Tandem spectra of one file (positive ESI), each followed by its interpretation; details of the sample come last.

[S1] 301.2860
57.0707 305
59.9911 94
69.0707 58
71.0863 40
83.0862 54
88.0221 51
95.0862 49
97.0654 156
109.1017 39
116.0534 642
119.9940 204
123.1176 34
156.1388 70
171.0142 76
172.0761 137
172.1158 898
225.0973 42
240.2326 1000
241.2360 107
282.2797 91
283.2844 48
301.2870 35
Likely formula C17H36N2O2 ([M+H]+, ion C17H37N2O2+). Retention time: 1778 s.

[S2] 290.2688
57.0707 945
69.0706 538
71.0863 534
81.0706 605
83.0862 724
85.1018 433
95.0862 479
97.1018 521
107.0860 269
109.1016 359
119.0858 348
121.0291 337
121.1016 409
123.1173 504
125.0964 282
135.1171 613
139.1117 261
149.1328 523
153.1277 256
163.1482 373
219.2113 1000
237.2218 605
Best ion formula, uncertain: C16H36NO3+. Confidence 0.89. Retention time: 1778 s.
Peak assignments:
237.2218 C16H29O+ loss of 2 H2O + NH3
219.2113 C16H27+ loss of H9NO3
153.1277 C10H17O+
149.1328 C11H17+
139.1117 C9H15O+
135.1171 C10H15+
125.0964 C8H13O+
123.1173 C9H15+
121.1016 C9H13+
119.0858 C9H11+
109.1016 C8H13+
107.0860 C8H11+
97.1018 C7H13+
95.0862 C7H11+
85.1018 C6H13+
83.0862 C6H11+
81.0706 C6H9+
71.0863 C5H11+
69.0706 C5H9+
57.0707 C4H9+

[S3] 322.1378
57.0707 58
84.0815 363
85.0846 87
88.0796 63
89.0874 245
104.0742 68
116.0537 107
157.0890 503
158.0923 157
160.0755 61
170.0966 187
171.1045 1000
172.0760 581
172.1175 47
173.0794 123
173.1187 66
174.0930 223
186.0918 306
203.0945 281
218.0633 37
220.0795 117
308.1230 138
Fragments with one fitting formula: 173.1187 C9H17O3+, 84.0815 C5H10N+, 57.0707 C4H9+. Candidate ion formulas, none certain: C16H21FN3OS+ 0.21. Retention time: 1778 s.

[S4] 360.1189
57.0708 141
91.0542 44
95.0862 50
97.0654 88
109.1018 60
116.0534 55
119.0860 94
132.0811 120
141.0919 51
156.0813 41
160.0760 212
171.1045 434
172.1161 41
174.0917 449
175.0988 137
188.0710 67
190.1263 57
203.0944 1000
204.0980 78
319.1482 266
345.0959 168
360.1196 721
Fragments with one fitting formula: 141.0919 C8H13O2+, 132.0811 C9H10N+, 119.0860 C9H11+, 109.1018 C8H13+, 97.0654 C6H9O+, 95.0862 C7H11+, 57.0708 C4H9+. Candidate ion formulas, none certain: C15H20F2N3O3S+ 0.46; C17H18N3O6+ 0.16. Retention time: 1778 s.

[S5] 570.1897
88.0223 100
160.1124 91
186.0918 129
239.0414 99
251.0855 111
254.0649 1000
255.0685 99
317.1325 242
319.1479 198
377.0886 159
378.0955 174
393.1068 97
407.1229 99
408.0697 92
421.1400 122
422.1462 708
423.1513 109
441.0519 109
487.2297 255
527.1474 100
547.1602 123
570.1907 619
Fragments with one fitting formula: 160.1124 C11H14N+. Retention time: 1779 s.

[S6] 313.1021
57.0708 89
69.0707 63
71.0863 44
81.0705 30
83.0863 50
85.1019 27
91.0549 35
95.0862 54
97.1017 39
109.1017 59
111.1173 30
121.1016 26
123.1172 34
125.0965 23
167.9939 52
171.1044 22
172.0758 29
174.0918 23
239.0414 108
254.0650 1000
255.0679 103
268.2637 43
Fragments with one fitting formula: 109.1017 C8H13+, 95.0862 C7H11+, 83.0863 C6H11+, 69.0707 C5H9+, 57.0708 C4H9+. Retention time: 1779 s.

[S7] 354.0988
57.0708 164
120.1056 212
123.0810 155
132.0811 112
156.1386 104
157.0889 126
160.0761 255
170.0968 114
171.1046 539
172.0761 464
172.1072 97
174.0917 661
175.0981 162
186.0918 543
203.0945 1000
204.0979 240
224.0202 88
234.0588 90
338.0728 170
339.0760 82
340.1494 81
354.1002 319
Fragments with one fitting formula: 132.0811 C9H10N+, 123.0810 C8H11O+, 57.0708 C4H9+. Candidate ion formulas, none certain: C19H16NO6+ 0.22. Retention time: 1780 s.

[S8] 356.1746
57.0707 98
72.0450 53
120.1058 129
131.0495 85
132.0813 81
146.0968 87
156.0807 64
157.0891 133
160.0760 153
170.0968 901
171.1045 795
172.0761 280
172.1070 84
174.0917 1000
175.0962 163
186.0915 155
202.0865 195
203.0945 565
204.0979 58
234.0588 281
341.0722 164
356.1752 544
Likely calcium adduct ion: CaC17H29N2O2Na+. Confidence 0.51. Retention time: 1780 s.

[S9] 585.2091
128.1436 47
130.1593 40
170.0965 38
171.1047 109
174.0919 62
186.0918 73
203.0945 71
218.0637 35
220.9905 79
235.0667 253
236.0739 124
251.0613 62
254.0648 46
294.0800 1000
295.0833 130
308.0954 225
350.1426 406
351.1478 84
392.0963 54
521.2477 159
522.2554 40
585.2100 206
Likely formula C30H36N2O6S2 ([M+H]+, ion C30H37N2O6S2+). Confidence 0.72. Retention time: 1780 s.
Peak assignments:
585.2100 C30H37N2O6S2+ (precursor)
521.2477 C30H37N2O4S+ loss of O2S
392.0963 C22H18NO4S+
350.1426 C18H24NO4S+
254.0648 C15H12NOS+
235.0667 C12H13NO2S+•
186.0918 C12H12NO+
130.1593 C8H20N+
128.1436 C8H18N+

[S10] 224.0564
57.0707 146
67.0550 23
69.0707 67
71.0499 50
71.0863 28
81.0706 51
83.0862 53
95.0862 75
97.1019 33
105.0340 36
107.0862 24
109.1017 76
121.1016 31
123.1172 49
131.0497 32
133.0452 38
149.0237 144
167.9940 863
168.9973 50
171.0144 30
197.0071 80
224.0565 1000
Likely formula C11H13NS2 ([M+H]+, ion C11H14NS2+). Confidence 0.76. Retention time: 1781 s.
Possible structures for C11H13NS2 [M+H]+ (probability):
Butylcaptax, CCCCSc1nc2ccccc2s1: 14%
2-tert-butylsulfanyl-1,3-benzothiazole, CC(C)(C)Sc1nc2ccccc2s1: 7%
2-(2-methylpropylsulfanyl)-1,3-benzothiazole, CC(C)CSc1nc2ccccc2s1: 6%
something else: 73%
Peak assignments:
224.0565 C11H14NS2+ (precursor)
167.9940 C7H6NS2+ loss of C4H8
95.0862 C7H11+
83.0862 C6H11+
81.0706 C6H9+
69.0707 C5H9+
57.0707 C4H9+

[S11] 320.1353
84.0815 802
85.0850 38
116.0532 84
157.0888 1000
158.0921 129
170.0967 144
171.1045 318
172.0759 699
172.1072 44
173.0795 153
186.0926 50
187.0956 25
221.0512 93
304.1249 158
Fragments with one fitting formula: 84.0815 C5H10N+. Candidate ion formulas, none certain: C13H22NO8+ 0.26; C14H26NO3S2+ 0.09. Retention time: 1781 s.

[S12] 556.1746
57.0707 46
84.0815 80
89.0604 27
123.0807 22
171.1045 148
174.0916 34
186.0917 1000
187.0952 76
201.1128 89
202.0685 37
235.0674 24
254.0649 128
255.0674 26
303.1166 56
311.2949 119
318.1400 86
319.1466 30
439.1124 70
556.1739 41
Fragments with one fitting formula: 84.0815 C5H10N+. Retention time: 1781 s.

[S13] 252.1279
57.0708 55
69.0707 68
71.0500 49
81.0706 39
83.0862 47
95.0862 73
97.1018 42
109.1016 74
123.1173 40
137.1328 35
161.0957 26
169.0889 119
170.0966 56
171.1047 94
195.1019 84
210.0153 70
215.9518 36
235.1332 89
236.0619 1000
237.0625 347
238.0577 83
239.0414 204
Fragments with one fitting formula: 109.1016 C8H13+, 95.0862 C7H11+, 69.0707 C5H9+, 57.0708 C4H9+. Retention time: 1781 s.

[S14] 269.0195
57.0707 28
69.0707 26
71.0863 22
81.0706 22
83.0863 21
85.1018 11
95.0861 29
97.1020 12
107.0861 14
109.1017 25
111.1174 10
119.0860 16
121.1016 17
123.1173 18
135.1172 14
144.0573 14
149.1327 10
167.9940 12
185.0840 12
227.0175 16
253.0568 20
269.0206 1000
Fragments with one fitting formula: 57.0707 C4H9+. Retention time: 1781 s.

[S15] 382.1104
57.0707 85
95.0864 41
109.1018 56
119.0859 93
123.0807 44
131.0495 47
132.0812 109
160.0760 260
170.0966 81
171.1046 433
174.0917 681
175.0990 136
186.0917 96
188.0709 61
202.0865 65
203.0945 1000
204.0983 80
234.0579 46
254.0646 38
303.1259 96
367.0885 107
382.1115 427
Fragments with one fitting formula: 132.0812 C9H10N+, 119.0859 C9H11+, 109.1018 C8H13+, 57.0707 C4H9+. Candidate ion formulas, none certain: C21H20NO4S+ 0.10. Retention time: 1781 s.

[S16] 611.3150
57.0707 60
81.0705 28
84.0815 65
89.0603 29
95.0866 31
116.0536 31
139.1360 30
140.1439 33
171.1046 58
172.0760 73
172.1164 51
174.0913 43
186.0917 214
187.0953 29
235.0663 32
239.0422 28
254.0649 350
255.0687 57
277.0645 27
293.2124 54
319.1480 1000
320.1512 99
Fragments with one fitting formula: 84.0815 C5H10N+, 57.0707 C4H9+. Retention time: 1782 s.

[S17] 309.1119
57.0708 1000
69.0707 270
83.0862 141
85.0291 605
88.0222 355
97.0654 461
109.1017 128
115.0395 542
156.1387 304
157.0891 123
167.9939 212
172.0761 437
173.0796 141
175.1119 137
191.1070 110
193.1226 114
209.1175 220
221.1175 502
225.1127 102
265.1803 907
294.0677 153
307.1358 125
Fragments with one fitting formula: 115.0395 C5H7O3+, 109.1017 C8H13+, 97.0654 C6H9O+, 85.0291 C4H5O2+, 83.0862 C6H11+, 69.0707 C5H9+, 57.0708 C4H9+. Retention time: 1782 s.

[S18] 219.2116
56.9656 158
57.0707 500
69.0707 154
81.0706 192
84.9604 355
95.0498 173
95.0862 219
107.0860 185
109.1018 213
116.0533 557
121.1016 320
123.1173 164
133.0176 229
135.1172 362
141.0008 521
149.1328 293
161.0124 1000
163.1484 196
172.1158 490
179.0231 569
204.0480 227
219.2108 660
Best ion formula, uncertain: C16H27+. Much of the strong signal is not assigned to this ion. Retention time: 1782 s.

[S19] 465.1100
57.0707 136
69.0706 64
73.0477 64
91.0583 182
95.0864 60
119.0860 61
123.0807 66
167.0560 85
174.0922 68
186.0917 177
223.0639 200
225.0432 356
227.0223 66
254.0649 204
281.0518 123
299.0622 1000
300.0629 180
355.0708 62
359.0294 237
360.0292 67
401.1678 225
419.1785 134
Fragments with one fitting formula: 119.0860 C9H11+, 95.0864 C7H11+, 69.0706 C5H9+, 57.0707 C4H9+. Retention time: 1782 s.

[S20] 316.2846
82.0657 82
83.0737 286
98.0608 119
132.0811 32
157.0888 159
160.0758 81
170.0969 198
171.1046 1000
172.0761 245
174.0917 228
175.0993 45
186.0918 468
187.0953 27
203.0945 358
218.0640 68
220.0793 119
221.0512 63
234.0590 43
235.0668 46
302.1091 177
Best ion formula, uncertain: C18H38NO3+. This ion alone may not settle the call. Retention time: 1782 s.

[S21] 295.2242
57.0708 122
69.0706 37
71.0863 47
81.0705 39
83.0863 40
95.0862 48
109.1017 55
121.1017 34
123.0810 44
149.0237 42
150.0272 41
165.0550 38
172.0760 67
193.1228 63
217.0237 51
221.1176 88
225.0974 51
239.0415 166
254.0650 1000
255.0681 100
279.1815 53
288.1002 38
Best ion formula, uncertain: C16H32NaO3+. This ion alone may not settle the call. Much of the strong signal is not assigned to this ion. Retention time: 1783 s.

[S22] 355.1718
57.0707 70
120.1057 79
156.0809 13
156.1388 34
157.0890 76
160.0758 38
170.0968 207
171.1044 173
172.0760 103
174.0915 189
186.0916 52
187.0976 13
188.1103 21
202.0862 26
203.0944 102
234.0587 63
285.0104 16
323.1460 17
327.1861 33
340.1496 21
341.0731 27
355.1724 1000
Fragments with one fitting formula: 57.0707 C4H9+. Candidate ion formulas, none certain: C13H27N2O9+ 0.25. Retention time: 1783 s.

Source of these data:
Source given for the study: environmental samples
Sample: material: fracking fluid; method: amino acid targeted analysis
Project: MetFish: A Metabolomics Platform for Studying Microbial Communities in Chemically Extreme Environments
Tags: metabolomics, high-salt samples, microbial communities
